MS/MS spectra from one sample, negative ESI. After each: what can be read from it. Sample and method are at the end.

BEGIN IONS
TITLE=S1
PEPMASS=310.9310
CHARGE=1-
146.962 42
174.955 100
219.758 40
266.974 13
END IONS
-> Likely inorganic or metal-containing ion. Retention 4.0 min. Energy setting: 40.

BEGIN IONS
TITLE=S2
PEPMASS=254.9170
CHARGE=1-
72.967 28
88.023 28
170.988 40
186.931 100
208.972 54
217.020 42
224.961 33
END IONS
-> Likely inorganic or metal-containing ion. A better scan would help confirm this. The spectrum may be mixed. Retention 4.1 min. Energy setting: 40.

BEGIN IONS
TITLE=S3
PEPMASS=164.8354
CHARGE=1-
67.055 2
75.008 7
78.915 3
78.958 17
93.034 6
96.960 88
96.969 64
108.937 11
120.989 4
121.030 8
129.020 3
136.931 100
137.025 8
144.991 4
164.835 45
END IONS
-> Likely inorganic or metal-containing ion. The spectrum may be mixed. Retention 4.0 min. Energy setting: 40.

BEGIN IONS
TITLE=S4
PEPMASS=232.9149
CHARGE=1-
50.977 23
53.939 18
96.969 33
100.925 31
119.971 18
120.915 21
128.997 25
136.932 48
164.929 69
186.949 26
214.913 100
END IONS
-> Likely inorganic or metal-containing ion. The spectrum may be mixed. Retention 4.0 min. Energy setting: 40.

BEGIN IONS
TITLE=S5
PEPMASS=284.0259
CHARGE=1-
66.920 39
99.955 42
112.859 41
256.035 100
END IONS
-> Likely inorganic or metal-containing ion. Retention 4.0 min. Energy setting: 40.

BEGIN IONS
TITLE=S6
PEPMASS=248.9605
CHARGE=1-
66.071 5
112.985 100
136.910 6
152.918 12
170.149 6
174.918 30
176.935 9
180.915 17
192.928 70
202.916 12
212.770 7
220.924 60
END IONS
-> Likely inorganic or metal-containing ion. Retention 4.0 min. Energy setting: 40.

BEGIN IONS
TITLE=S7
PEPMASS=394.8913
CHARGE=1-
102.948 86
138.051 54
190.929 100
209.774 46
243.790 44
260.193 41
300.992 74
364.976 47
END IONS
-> Likely inorganic or metal-containing ion. Retention 4.0 min. Energy setting: 40.

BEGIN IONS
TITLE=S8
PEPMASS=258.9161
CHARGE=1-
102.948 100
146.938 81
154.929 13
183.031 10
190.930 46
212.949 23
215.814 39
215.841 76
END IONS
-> Reads as iron adduct ion (FeC4H4O8Na-). Retention 4.0 min. Energy setting: 40.

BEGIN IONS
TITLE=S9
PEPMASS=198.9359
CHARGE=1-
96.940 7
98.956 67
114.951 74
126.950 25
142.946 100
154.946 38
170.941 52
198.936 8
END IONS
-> Likely inorganic or metal-containing ion. Retention 4.0 min. Energy setting: 40.

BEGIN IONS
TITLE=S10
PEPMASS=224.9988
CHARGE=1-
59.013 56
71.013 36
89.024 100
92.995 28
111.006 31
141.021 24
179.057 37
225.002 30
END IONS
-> Unknown. The spectrum may be mixed. Retention 4.0 min. Energy setting: 40.

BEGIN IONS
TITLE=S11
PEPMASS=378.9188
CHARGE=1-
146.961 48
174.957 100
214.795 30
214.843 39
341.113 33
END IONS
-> Likely inorganic or metal-containing ion. The spectrum may be mixed. Retention 4.0 min. Energy setting: 40.

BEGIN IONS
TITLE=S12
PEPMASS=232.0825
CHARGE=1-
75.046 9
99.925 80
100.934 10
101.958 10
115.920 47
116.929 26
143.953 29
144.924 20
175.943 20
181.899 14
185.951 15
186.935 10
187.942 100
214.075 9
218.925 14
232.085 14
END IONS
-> Likely inorganic or metal-containing ion. The spectrum may be mixed. Retention 4.0 min. Energy setting: 40.

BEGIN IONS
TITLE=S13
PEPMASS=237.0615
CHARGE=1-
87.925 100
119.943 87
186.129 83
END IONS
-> Best ion formula, uncertain: C8H13O8-. The spectrum may be mixed. Retention 4.0 min. Energy setting: 40.

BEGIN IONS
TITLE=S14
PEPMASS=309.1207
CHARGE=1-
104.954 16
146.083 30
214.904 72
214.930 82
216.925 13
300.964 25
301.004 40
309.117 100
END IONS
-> Best ion formula, uncertain: C12H21O9-. A better scan would help confirm this. Some main peaks are unassigned, so the spectrum may be mixed. The spectrum may be mixed. Retention 4.0 min. Energy setting: 40.

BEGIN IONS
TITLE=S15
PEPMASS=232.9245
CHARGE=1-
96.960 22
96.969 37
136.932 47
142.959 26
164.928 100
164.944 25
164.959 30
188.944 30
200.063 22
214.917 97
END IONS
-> Likely inorganic or metal-containing ion. The spectrum may be mixed. Retention 4.0 min. Energy setting: 40.

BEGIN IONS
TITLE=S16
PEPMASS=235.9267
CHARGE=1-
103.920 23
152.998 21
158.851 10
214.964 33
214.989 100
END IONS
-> Likely inorganic or metal-containing ion. A better scan would help confirm this. Retention 4.0 min. Energy setting: 40.

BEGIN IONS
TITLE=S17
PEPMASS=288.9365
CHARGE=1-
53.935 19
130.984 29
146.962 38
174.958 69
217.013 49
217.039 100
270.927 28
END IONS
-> Likely inorganic or metal-containing ion. A better scan would help confirm this. Retention 4.1 min. Energy setting: 40.

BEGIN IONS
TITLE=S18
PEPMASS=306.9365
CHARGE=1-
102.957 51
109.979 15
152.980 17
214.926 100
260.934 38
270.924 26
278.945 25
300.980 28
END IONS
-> Likely inorganic or metal-containing ion. The spectrum may be mixed. Retention 4.0 min. Energy setting: 40.

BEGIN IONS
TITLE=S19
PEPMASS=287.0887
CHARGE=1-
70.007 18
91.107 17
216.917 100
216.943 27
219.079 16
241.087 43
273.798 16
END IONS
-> Best ion formula, uncertain: C11H15N2O7-. A better scan would help confirm this. Some main peaks are unassigned, so the spectrum may be mixed. Retention 4.0 min. Energy setting: 40.

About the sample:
Source: Triticum aestivum
Instrument: Thermo Q Exactive HF-X Orbitrap
Material: grain
Method: negative polarity, C18
Strain: Zhengmai 7698
Extract: 80% methanol
Sample: chromatography: Reversed phase; Thermo Hypersil GOLD C18 (100 x 2.1mm, 1.9um); sample source: wheat grains
Dataset: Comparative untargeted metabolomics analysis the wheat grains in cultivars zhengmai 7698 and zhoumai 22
